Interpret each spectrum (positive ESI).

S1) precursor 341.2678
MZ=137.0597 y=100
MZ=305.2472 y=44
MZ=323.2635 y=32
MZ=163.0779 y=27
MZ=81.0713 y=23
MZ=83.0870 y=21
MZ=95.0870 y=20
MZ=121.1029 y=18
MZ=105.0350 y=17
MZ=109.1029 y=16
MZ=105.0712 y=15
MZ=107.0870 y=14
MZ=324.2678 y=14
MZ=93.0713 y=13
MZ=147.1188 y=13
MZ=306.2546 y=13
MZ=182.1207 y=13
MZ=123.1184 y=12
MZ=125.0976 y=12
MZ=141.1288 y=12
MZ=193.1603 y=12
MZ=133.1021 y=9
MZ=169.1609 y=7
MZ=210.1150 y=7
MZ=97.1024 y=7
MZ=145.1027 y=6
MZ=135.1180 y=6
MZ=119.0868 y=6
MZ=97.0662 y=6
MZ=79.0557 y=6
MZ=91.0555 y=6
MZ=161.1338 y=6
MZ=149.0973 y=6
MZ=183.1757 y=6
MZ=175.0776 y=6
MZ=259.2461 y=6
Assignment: Precursor loses 2 H2O to 305.2472. Fragments: 305.2472 C20H33O2+, 137.0597 C8H9O2+, 133.1021 C10H13+. The ion is C20H37O4+. RT 232 s.

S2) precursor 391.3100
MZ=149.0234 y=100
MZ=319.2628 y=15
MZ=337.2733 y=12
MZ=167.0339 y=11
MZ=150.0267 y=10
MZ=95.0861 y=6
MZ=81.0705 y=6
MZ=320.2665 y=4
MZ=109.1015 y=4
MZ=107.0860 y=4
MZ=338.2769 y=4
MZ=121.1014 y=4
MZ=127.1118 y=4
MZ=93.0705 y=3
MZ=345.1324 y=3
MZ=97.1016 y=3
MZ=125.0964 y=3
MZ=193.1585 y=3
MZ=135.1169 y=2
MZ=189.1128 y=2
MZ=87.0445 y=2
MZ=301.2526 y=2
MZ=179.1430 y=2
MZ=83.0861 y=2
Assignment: Fragments with one fitting formula: 95.0861 C7H11+, 81.0705 C6H9+. RT 244 s.

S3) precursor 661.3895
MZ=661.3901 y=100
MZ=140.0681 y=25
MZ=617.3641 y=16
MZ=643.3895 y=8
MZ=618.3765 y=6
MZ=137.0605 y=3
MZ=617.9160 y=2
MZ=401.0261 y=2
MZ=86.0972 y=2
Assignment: Fragments with one fitting formula: 137.0605 C8H9O2+, 86.0972 C5H12N+. RT 229 s.

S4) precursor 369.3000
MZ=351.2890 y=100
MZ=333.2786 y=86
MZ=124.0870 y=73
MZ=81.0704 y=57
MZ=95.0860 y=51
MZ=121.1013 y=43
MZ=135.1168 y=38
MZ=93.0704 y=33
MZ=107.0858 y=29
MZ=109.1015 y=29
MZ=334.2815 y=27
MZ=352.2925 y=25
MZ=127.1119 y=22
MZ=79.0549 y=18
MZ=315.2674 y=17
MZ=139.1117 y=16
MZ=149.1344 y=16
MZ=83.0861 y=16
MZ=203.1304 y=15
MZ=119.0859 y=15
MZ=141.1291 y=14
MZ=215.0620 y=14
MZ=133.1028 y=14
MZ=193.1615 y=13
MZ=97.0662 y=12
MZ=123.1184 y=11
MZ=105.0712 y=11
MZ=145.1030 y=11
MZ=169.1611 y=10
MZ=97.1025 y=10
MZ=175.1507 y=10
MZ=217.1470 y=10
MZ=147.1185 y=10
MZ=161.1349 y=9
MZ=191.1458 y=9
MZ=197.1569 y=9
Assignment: Precursor loses H2O to 351.2890, 2 H2O to 333.2786. Tentatively the lipid FA 22:2;O2 (C22H40O4, [M+H]+). RT 257 s.

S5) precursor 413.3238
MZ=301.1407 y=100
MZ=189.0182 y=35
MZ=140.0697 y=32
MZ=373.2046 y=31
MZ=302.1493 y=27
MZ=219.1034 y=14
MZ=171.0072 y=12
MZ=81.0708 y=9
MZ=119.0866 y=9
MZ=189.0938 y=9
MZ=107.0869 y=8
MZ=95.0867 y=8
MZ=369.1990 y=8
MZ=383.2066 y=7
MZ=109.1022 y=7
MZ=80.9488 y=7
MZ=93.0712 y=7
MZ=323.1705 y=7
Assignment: Fragments with one fitting formula: 119.0866 C9H11+, 109.1022 C8H13+, 81.0708 C6H9+. RT 260 s.

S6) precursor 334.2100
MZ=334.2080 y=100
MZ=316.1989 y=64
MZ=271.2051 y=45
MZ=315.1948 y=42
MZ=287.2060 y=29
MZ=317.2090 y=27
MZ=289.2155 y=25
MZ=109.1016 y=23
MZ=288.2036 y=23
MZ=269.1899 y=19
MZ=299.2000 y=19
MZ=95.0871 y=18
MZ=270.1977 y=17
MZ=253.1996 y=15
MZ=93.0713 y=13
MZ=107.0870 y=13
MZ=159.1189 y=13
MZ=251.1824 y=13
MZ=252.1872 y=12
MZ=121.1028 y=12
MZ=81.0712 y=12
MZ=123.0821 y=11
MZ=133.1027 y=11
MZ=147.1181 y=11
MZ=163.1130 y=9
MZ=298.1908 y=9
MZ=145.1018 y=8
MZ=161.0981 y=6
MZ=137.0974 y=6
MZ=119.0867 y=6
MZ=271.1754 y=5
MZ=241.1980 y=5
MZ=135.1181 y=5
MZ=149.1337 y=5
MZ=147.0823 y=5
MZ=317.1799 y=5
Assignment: Ion formula probably C20H29O4+. What was isolated is the M+1 isotope of that ion. RT 242 s.

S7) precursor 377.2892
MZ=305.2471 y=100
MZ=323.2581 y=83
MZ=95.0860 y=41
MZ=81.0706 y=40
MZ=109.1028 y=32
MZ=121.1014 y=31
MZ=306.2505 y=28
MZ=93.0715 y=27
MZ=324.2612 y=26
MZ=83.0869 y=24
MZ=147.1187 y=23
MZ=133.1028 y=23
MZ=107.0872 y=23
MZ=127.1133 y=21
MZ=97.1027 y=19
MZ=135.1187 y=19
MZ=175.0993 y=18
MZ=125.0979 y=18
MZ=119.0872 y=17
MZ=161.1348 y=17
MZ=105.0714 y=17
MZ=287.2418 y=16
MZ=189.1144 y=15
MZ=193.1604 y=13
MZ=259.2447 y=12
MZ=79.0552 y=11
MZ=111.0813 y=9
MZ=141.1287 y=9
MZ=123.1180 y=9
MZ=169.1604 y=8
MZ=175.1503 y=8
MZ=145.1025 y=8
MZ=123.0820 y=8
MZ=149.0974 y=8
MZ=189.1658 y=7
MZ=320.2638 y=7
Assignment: Precursor loses 3 H2O to 323.2581. Fragments with one fitting formula: 111.0813 C7H11O+, 95.0860 C7H11+, 81.0706 C6H9+, 79.0552 C6H7+. Tentative formulas, best first: C20H41O6+ (35% of fragment height). RT 231 s.

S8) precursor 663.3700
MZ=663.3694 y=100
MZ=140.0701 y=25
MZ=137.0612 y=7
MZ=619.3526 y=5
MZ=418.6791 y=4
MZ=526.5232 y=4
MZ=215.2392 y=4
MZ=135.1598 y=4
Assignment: The ion is C30H52N6NaO9+. This ion alone may not settle the call. RT 225 s.

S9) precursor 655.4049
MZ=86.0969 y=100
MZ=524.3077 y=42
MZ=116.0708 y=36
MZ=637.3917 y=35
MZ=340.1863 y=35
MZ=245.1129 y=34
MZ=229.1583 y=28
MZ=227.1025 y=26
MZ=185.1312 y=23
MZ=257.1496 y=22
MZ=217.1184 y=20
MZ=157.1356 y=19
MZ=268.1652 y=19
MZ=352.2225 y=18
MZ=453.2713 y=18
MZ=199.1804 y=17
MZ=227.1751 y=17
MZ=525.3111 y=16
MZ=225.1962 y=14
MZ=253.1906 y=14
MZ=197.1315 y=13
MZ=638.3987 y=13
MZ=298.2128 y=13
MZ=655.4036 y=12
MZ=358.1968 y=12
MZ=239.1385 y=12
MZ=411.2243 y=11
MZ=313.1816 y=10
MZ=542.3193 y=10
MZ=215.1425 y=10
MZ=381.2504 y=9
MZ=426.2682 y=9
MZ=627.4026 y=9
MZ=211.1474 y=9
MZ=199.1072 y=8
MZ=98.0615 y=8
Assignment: Fragments with one fitting formula: 116.0708 C5H10NO2+, 86.0969 C5H12N+. RT 226 s.

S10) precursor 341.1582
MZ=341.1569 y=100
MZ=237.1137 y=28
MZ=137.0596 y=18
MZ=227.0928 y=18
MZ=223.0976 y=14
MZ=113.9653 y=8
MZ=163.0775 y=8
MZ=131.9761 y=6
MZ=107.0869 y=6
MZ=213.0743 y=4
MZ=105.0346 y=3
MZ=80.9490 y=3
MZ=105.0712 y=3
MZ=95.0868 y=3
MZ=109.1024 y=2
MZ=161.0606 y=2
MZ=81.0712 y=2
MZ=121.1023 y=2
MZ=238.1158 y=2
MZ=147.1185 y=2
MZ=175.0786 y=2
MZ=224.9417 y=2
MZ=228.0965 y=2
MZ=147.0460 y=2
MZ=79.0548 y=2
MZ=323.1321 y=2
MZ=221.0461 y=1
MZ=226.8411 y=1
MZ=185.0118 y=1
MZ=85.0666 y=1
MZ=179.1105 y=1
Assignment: Fragments with one fitting formula: 79.0548 C6H7+. RT 236 s.

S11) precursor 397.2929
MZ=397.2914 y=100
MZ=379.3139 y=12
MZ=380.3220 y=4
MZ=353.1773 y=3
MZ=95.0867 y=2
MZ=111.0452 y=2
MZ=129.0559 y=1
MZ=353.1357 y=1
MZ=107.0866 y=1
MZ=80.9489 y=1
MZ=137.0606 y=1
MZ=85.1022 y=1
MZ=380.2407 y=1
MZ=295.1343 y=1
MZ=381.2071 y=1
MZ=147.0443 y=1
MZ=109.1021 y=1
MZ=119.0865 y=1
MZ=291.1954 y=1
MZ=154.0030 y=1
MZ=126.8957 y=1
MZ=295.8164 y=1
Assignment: Fragments with one fitting formula: 137.0606 C8H9O2+, 119.0865 C9H11+, 109.1021 C8H13+, 107.0866 C8H11+. RT 260 s.

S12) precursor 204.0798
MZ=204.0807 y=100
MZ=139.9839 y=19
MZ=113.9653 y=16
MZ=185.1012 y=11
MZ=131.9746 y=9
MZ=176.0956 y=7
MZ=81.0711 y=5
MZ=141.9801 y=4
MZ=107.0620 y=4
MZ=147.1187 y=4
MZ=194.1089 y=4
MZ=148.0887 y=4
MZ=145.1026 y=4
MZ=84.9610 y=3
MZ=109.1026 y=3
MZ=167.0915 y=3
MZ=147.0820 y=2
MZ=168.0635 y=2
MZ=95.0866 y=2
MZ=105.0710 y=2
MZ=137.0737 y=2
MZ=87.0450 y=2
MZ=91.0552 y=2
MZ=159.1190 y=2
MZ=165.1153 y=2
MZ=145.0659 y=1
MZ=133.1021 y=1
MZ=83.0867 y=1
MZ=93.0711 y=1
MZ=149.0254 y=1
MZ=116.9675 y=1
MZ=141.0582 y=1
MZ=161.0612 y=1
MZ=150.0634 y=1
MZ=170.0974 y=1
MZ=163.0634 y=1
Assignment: Fragments with one fitting formula: 91.0552 C7H7+, 87.0450 C4H7O2+. RT 225 s.

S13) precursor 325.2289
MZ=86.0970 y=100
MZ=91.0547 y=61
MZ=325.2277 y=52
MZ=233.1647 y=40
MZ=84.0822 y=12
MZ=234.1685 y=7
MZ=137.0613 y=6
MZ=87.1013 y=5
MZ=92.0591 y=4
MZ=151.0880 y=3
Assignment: Main product ions: 233.1647 C14H21N2O+, 91.0547 C7H7+, 86.0970 C5H12N+. [M]+ of C21H29N2O, probably Denatonium, CC[N+](CC)(CC(=O)Nc1c(C)cccc1C)Cc1ccccc1. RT 204 s.
Structure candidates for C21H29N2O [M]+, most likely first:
Denatonium, CC[N+](CC)(CC(=O)Nc1c(C)cccc1C)Cc1ccccc1 (0.89)
something else (0.11)

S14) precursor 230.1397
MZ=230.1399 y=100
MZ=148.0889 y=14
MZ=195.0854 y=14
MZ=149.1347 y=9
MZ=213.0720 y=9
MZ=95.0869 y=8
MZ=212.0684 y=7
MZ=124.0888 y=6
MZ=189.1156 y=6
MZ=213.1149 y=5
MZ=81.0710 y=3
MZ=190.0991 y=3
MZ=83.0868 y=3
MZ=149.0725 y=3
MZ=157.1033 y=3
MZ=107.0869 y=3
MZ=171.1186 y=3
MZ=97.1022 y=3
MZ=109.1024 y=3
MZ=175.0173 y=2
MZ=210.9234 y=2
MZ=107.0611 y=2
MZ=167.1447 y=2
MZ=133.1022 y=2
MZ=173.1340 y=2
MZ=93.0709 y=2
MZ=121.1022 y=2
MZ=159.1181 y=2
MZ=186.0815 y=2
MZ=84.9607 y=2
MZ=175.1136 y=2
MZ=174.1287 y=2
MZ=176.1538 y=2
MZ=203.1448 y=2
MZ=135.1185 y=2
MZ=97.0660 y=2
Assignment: Ion formula probably C12H16N5+. The call may need more than this one scan. RT 237 s.

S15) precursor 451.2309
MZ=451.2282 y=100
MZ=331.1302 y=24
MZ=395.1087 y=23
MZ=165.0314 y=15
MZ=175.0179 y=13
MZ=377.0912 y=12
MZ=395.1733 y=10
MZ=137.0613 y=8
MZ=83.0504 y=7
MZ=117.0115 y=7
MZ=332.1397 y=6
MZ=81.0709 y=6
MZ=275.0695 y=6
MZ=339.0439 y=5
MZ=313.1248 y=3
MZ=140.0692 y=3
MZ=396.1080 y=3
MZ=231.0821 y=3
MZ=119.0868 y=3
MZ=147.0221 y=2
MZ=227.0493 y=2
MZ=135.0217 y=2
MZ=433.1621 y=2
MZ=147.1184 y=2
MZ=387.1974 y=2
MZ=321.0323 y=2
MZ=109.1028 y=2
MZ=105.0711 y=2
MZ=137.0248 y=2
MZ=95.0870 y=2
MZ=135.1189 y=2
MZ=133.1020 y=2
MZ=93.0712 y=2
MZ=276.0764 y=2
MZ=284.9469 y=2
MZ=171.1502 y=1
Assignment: Fragments with one fitting formula: 171.1502 C9H19N2O+, 133.1020 C10H13+. RT 245 s.

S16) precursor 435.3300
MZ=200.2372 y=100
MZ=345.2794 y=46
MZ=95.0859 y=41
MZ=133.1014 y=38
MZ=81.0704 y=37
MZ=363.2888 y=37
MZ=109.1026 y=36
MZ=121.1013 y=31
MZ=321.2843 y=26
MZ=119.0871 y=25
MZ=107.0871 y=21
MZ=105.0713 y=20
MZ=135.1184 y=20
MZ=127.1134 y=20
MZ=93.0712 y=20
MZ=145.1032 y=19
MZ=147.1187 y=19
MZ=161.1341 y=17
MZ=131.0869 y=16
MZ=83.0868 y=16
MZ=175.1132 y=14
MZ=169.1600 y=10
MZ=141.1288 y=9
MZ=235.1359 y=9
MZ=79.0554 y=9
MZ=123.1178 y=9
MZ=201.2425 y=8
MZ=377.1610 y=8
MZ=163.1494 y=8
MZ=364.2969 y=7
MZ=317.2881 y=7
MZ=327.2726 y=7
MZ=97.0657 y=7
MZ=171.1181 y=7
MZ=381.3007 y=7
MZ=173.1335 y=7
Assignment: Fragments with one fitting formula: 133.1014 C10H13+, 123.1178 C9H15+, 97.0657 C6H9O+, 95.0859 C7H11+, 81.0704 C6H9+. RT 234 s.

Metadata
Source given for the study: Homo sapiens
Instrument: Q Exactive
Preparation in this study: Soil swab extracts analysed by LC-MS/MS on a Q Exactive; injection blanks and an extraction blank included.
Sample: treatment: corpse decomposition; setting: pine forest; material: soil beneath corpse left hip; time: 8 days since placement; health: post rupture
Title: Soil from Forensics Body Decomposition Project
MassIVE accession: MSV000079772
